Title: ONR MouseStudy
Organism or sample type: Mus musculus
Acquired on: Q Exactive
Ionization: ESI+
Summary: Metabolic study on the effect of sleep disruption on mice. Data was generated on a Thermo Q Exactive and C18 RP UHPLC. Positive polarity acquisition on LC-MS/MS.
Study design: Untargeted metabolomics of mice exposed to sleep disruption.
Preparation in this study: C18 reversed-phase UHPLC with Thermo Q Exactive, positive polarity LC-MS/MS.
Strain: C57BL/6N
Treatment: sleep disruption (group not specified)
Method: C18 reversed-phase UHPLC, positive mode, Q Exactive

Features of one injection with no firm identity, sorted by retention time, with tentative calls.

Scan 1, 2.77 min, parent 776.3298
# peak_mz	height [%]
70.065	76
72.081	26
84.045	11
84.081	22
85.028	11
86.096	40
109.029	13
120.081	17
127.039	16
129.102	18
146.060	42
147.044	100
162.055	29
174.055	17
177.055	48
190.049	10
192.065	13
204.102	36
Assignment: Small ions: 120.081 C8H10N+, 109.029 C6H5O2+, 86.096 C5H12N+, 85.028 C4H5O2+, 84.081 C5H10N+, 84.045 C4H6NO+, 72.081 C4H10N+, 70.065 C4H8N+. Formula: undetermined. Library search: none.

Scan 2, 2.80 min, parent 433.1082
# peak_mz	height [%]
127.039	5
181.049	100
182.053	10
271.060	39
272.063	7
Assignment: Ranked ion formulas (unconfirmed): C16H21N2O12+, score 0.38. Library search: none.

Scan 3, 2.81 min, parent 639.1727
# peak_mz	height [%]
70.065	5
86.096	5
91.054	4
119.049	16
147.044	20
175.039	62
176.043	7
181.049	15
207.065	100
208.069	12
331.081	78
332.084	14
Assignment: Tentative composition C32H31O14+. The call may need more than this one scan.
Annotated peaks: 91.054 = C7H7+; 119.049 = C8H7O+; 147.044 = C9H7O2+; 175.039 = C10H7O3+; 181.049 = C9H9O4+; 207.065 = C11H11O4+; 331.081 = C17H15O7+

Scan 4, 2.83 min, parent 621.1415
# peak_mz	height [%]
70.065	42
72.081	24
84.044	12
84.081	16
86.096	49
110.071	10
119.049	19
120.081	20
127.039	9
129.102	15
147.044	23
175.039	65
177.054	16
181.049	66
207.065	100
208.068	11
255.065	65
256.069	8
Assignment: Small ions: 120.081 C8H10N+, 86.096 C5H12N+, 84.081 C5H10N+, 84.044 C4H6NO+, 72.081 C4H10N+, 70.065 C4H8N+. Ranked ion formulas (unconfirmed): C23H29N2O18+, score 0.09. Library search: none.

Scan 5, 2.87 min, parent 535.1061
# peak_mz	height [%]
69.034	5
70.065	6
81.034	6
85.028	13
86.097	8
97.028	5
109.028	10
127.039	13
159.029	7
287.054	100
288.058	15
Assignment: [M+H]+ of C24H22O14; probably UNII-Y21Y84KXUM, O=C(O)CC(=O)OCC1OC(Oc2c(-c3ccc(O)cc3)oc3cc(O)cc(O)c3c2=O)C(O)C(O)C1O or a near isomer.
Candidates for C24H22O14 [M+H]+, with the chance of each: UNII-Y21Y84KXUM, O=C(O)CC(=O)OCC1OC(Oc2c(-c3ccc(O)cc3)oc3cc(O)cc(O)c3c2=O)C(O)C(O)C1O 74%; other 26%
Annotated peaks: 69.034 = C4H5O+; 81.034 = C5H5O+; 85.028 = C4H5O2+; 97.028 = C5H5O2+; 109.028 = C6H5O2+; 127.039 = C6H7O3+; 159.029 = C6H7O5+; 287.054 = C15H11O6+

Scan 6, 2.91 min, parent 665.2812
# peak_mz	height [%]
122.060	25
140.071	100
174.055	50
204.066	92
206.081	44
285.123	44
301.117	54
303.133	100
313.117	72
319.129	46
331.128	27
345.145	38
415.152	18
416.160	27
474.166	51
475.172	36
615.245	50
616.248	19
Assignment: Ion C34H41N4O10+, likely [M+H]+ of C34H40N4O10; structure open.
Annotated peaks: 122.060 = C7H8NO+; 140.071 = C7H10NO2+; 174.055 = C10H8NO2+; 204.066 = C11H10NO3+; 206.081 = C11H12NO3+; 285.123 = C16H17N2O3+; 301.117 = C16H17N2O4+; 303.133 = C16H19N2O4+; 313.117 = C17H17N2O4+; 319.129 = C16H19N2O5+; 331.128 = C17H19N2O5+; 345.145 = C18H21N2O5+; 416.160 = C24H22N3O4+; 474.166 = C26H24N3O6+; 475.172 = C23H27N2O9+; 615.245 = C33H35N4O8+ loss of CH6O2

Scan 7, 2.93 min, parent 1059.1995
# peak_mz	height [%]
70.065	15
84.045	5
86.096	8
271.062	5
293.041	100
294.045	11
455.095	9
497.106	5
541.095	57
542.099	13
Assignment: Small ions: 86.096 C5H12N+, 70.065 C4H8N+. Formula: undetermined. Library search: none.

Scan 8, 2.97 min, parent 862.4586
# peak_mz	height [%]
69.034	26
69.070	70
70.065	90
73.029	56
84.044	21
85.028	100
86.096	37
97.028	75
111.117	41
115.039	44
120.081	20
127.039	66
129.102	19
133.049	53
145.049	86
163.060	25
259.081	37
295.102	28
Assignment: Tentative composition C38H72NO20+.
Annotated peaks: 69.034 = C4H5O+; 69.070 = C5H9+; 73.029 = C3H5O2+; 85.028 = C4H5O2+; 97.028 = C5H5O2+; 111.117 = C8H15+; 115.039 = C5H7O3+; 127.039 = C6H7O3+; 133.049 = C5H9O4+; 145.049 = C6H9O4+; 163.060 = C6H11O5+; 259.081 = C11H15O7+; 295.102 = C11H19O9+

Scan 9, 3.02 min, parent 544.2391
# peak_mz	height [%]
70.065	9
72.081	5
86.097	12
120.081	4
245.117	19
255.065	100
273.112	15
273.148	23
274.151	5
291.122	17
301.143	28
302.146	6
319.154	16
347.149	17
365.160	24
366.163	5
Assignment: Tentative composition C25H38NO12+.
Annotated peaks: 245.117 = C15H17O3+; 255.065 = C15H11O4+; 273.112 = C16H17O4+; 273.148 = C17H21O3+; 291.122 = C16H19O5+; 301.143 = C18H21O4+; 319.154 = C18H23O5+; 347.149 = C19H23O6+; 365.160 = C19H25O7+

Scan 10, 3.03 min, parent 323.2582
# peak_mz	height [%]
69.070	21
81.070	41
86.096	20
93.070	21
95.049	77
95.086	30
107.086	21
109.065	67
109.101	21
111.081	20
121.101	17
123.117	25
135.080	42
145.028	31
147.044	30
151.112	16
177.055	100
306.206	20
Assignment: Small ions: 123.117 C9H15+, 121.101 C9H13+, 109.101 C8H13+, 107.086 C8H11+, 95.086 C7H11+, 93.070 C7H9+, 86.096 C5H12N+, 81.070 C6H9+, 69.070 C5H9+. Formula: undetermined. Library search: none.

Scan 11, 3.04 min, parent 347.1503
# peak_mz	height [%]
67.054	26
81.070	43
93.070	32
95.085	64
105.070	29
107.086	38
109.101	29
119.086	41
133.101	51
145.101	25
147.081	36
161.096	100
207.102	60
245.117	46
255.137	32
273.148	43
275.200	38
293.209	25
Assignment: Small ions: 145.101 C11H13+, 133.101 C10H13+, 119.086 C9H11+, 109.101 C8H13+, 107.086 C8H11+, 105.070 C8H9+, 95.085 C7H11+, 93.070 C7H9+, 81.070 C6H9+, 67.054 C5H7+. Formula: undetermined. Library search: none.

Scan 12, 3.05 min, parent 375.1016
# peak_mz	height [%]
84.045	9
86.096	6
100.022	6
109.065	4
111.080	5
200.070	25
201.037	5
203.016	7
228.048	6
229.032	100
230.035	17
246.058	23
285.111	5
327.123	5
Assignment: Losses from the precursor: C5H7NO3 to 246.058. Small ions: 86.096 C5H12N+, 84.045 C4H6NO+. Ranked ion formulas (unconfirmed): C18H19N2O5S+, score 0.43. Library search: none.

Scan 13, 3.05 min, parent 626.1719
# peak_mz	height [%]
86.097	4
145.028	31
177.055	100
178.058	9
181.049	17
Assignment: Ion C27H32NO16+, likely [M+NH4]+ of C27H28O16; structure open.
Annotated peaks: 145.028 = C9H5O2+; 177.055 = C10H9O3+; 181.049 = C9H9O4+

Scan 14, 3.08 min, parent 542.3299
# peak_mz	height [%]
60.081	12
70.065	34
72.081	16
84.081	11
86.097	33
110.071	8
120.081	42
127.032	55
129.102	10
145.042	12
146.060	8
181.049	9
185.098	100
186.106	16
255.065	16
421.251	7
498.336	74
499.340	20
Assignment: Tentative composition C26H49NNaO9+. Another ion of the same compound would help confirm this.

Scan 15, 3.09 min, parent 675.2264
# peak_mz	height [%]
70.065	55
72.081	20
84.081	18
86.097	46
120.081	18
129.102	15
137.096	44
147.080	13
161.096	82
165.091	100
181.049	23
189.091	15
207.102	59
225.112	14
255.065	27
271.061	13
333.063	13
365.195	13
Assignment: Ranked ion formulas (unconfirmed): C21H43N2O22+, score 0.89; C28H39N2O17+, score 0.10. Assuming C21H43N2O22+: peaks explained: 365.195 C20H29O6+, 271.061 C15H11O5+, 255.065 C15H11O4+, 225.112 C12H17O4+, 207.102 C12H15O3+, 189.091 C12H13O2+, 181.049 C9H9O4+, 165.091 C10H13O2+, 161.096 C11H13O+, 147.080 C10H11O+, 137.096 C9H13O+, 129.102 C6H13N2O+, 120.081 C8H10N+, 86.097 C5H12N+, 84.081 C5H10N+, 72.081 C4H10N+, 70.065 C4H8N+. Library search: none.
